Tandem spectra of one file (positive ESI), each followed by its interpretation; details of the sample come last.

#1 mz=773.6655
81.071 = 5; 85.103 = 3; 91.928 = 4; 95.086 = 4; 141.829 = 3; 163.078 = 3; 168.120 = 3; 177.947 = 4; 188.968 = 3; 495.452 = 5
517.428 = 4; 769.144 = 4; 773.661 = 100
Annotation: Ion formula probably C47H90NaO6+. A better scan would help confirm this. tR 7.7 min.

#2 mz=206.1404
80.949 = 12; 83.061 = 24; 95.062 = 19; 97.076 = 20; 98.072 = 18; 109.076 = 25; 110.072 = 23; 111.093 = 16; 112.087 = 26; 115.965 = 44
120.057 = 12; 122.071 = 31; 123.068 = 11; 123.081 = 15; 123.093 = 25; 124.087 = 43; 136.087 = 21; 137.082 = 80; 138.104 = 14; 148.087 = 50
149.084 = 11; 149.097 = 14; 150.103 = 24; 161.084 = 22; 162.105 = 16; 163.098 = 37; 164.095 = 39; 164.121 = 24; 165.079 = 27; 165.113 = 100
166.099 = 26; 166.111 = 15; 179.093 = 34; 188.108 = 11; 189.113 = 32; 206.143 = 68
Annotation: Mass differences fit NH3 to 189.113. Candidate ion formulas, none certain: C10H16N5+ (score 0.68, explains 63%). If C10H16N5+: fragment formulas: 189.113 C10H13N4+, 165.113 C8H13N4+, 163.098 C8H11N4+, 150.103 C8H12N3+, 148.087 C8H10N3+, 137.082 C6H9N4+, 136.087 C7H10N3+, 124.087 C6H10N3+, 122.071 C6H8N3+, 112.087 C5H10N3+, 110.072 C5H8N3+, 109.076 C6H9N2+, 98.072 C4H8N3+, 97.076 C5H9N2+, 83.061 C4H7N2+. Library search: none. tR 7.7 min.

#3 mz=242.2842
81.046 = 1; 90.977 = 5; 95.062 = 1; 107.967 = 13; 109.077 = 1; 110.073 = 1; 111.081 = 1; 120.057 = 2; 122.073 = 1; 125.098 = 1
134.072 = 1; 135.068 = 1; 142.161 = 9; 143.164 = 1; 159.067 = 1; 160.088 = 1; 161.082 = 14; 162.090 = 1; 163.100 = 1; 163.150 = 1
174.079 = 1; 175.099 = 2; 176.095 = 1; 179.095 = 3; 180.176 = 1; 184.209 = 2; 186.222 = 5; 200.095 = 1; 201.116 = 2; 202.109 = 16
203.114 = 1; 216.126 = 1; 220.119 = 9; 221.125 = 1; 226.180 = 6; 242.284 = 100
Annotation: Ion formula probably C16H36N+. tR 7.7 min.

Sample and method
Listed for the study as a whole: Homo sapiens, environmental samples
Mass spectrometer: Orbitrap (Q-Exactive)
Study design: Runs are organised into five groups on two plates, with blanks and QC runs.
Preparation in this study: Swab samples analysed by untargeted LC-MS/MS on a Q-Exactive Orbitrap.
Material: swab
